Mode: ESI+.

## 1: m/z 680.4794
383.1406,23 439.2033,72(C26H32O4P+) 495.2652,205(C30H40O4P+) 551.3281,284(C34H48O4P+) 607.3905,449(C38H56O4P+) 663.4525,1000(C42H64O4P+) 680.4785,141(precursor)
ID: Likely Tris(2,4-di-tert-butylphenyl)phosphate, CC(C)(C)c1ccc(OP(=O)(Oc2ccc(C(C)(C)C)cc2C(C)(C)C)Oc2ccc(C(C)(C)C)cc2C(C)(C)C)c(C(C)(C)C)c1 (C42H63O4P, [M+NH4]+). Class: Organic phosphoric acids and derivatives. Estimated probability 0.73. Elutes at 450 s.
Structure candidates for C42H63O4P [M+NH4]+, most likely first: Tris(2,4-di-tert-butylphenyl)phosphate, CC(C)(C)c1ccc(OP(=O)(Oc2ccc(C(C)(C)C)cc2C(C)(C)C)Oc2ccc(C(C)(C)C)cc2C(C)(C)C)c(C(C)(C)C)c1, p=0.73; tris(3,5-ditert-butylphenyl) phosphate, CC(C)(C)c1cc(OP(=O)(Oc2cc(C(C)(C)C)cc(C(C)(C)C)c2)Oc2cc(C(C)(C)C)cc(C(C)(C)C)c2)cc(C(C)(C)C)c1, p=0.04; something else, p=0.23

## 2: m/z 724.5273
203.1791,36(C15H23+) 266.2842,41(C18H36N+) 269.2263,31(C20H29+) 279.2683,37(C19H35O+) 361.2739,764(C23H37O3+) 364.2612,489 438.2985,21 484.2812,83(C25H43NO6P+) 583.5079,302(C39H67O3+) 706.5127,52(C41H73NO6P+) 724.5263,1000(precursor)
ID: A weak lead: PE O-36:5, C41H74NO7P, [M+H]+. Estimated probability 0.59. Elutes at 397 s.

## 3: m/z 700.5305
266.2846,15 279.2678,18 337.2734,496(C21H37O3+) 364.2608,236(C18H39NO4P+) 460.2814,34(C23H43NO6P+) 537.4877,10 559.5067,148(C37H67O3+) 682.5125,11 700.5288,1000(precursor)
ID: A weak lead: PE O-34:3, C39H74NO7P, [M+H]+. Estimated probability 0.58. Elutes at 404 s.

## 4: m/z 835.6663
652.6022,122 776.5958,210(C44H84NNaO6P+) 835.6678,1000(precursor)
ID: [M+Na]+ of SM 42:2;O2, C47H93N2O6P. Estimated probability 0.99. Elutes at 461 s.

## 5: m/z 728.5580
294.3145,20(C20H40N+) 307.2985,18(C21H39O+) 337.2742,448(C21H37O3+) 339.2895,54(C21H39O3+) 390.2777,26 392.2928,246 460.2834,30(C23H43NO6P+) 579.5323,11 587.5390,153(C39H71O3+) 710.5472,24(C41H77NO6P+) 728.5594,1000(precursor)
ID: A weak lead: PE O-36:3, C41H78NO7P, [M+H]+. Estimated probability 0.52. Elutes at 435 s.

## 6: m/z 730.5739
184.0741,10 265.2520,9 294.3154,28(C20H40N+) 307.3016,14 339.2875,399(C21H39O3+) 392.2927,193 462.2944,21 589.5544,122(C39H73O3+) 712.5670,23(C41H79NO6P+) 728.2551,14 730.5745,1000(precursor)
ID: A weak lead: PE O-36:2, C41H80NO7P, [M+H]+. Estimated probability 0.55. Elutes at 461 s.

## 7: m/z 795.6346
612.5696,135 736.5624,251(C41H80NNaO6P+) 795.6351,1000(precursor)
ID: Ion C44H89N2NaO6P+, likely [M+Na]+ of C44H89N2O6P; structure open. Class: Sphingolipids. Estimated probability 0.95. Elutes at 448 s.

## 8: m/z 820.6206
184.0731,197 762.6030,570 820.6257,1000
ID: Ion formula probably C48H87NO7P+. This scan alone may not settle the call. Elutes at 428 s.

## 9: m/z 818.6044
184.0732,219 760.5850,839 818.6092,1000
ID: Ion formula probably C48H85NO7P+. This scan alone may not settle the call. Elutes at 398 s.

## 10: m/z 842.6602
184.0732,471(C5H15NO4P+) 185.0817,39 186.0840,34 657.5631,24 783.5266,124 783.5521,27 784.5864,991(C44H83NO8P+) 786.6042,1000(C44H85NO8P+) 814.6251,27 839.9483,41
ID: Ion C48H93NO8P+, likely [M+H]+ of C48H92NO8P; structure open. Class: Glycerophospholipids. This scan alone may not settle the call. Estimated probability 0.75. Elutes at 443 s.

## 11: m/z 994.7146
184.0663,9 304.0182,32 416.2031,10 813.6965,14 831.5435,14 912.6746,10 934.6002,36 934.6392,121 934.6663,31(C52H95NaO12+•) 936.6961,19 994.7155,1000(precursor)
ID: A weak lead: Hex2Cer 42:2;O2, C54H101NO13, [M+Na]+. Another ion of the same compound would help confirm this. Estimated probability 0.54. Elutes at 459 s.

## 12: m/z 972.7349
264.2681,99(C18H34N+) 612.6116,88(C42H78NO+) 630.6166,594(C42H80NO2+) 648.6312,89(C42H82NO3+) 792.6765,34 912.6556,17 954.7197,722(C54H100NO12+) 972.7336,1000(precursor)
ID: A weak lead: Hex2Cer 42:2;O2, C54H101NO13, [M+H]+. Estimated probability 0.58. Elutes at 459 s.

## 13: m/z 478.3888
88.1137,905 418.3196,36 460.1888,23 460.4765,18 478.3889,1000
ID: The ion is C29H52NO4+. This scan alone may not settle the call. Elutes at 469 s.

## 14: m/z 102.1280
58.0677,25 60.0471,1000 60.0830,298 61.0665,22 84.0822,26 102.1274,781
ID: Ion formula probably C6H16N+. Much of the strong signal is not assigned to this ion. Elutes at 452 s.

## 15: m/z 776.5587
294.3150,15 307.2996,17 385.2744,436(C25H37O3+) 392.2929,226 508.2841,29(C27H43NO6P+) 635.5398,131(C43H71O3+) 758.5466,17 776.5609,1000(precursor)
ID: A weak lead: PE O-40:7, C45H78NO7P, [M+H]+. Estimated probability 0.51. Elutes at 430 s.

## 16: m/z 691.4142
301.1399,308(C16H22NaO4+) 413.2664,1000 691.4127,300(precursor)
ID: Ion formula probably C40H60NaO8+. Estimated probability 0.59. Elutes at 448 s.

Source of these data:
Source given for the study: Homo sapiens
Study design: Plasma from patients in an intensive weight management clinic was profiled by untargeted metabolomics. Patients differed in glycemic status (normoglycemic, pre-diabetic, diabetic) and in the presence of neuropathy. The design supports comparing these groups.
Clinical group: Pre-diabetic
Neuropathy: Neuropathy
Method: reversed-phase LC-MS QTOF positive mode
Dataset: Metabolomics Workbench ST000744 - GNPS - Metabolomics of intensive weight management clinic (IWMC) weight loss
Keywords: Metabolomics Workbench, ST000744, MS analysis
